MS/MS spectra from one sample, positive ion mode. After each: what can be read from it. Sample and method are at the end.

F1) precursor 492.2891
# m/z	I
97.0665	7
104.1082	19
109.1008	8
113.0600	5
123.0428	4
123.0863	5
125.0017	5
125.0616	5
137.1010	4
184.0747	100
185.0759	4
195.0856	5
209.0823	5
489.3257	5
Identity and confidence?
Low-mass fragments fit 113.0600 C6H9O2+, 109.1008 C8H13+. No formula scored well. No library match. tR 6.6 min.

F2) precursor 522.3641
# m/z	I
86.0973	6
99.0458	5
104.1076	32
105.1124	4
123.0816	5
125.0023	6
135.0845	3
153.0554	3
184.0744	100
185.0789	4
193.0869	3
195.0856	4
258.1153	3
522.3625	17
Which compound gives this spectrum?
Low-mass fragments fit 104.1076 C5H14NO+, 86.0973 C5H12N+. No formula scored well. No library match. tR 6.7 min.

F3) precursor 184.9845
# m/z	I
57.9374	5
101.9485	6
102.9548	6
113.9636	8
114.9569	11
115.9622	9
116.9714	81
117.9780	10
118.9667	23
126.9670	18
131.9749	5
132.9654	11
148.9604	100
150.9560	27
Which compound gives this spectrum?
Reads as inorganic or metal-containing ion. Estimated probability 0.80. tR 12.2 min.

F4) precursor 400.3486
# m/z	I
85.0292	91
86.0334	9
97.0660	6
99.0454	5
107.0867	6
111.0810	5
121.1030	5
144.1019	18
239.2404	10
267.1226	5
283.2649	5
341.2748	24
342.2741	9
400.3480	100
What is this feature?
Mass differences fit C3H9N to 341.2748. Low-mass fragments fit 111.0810 C7H11O+, 85.0292 C4H5O2+. No formula scored well. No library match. tR 6.7 min.

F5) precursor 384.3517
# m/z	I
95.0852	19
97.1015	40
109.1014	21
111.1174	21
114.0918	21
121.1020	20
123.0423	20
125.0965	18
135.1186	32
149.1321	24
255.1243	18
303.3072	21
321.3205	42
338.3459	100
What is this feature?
Mass differences fit CH2O2 to 338.3459. Low-mass fragments fit 149.1321 C11H17+, 125.0965 C8H13O+, 114.0918 C6H12NO+, 111.1174 C8H15+, 109.1014 C8H13+, 97.1015 C7H13+, 95.0852 C7H11+. No formula scored well. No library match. tR 8.5 min.

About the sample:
Sample origin: Rattus sp.
Acquired on: maXis
Preparation in this study: C18 reversed-phase UHPLC with Bruker maXis Impact, positive polarity LC-MS/MS.
Material: pelvic floor muscle
Title: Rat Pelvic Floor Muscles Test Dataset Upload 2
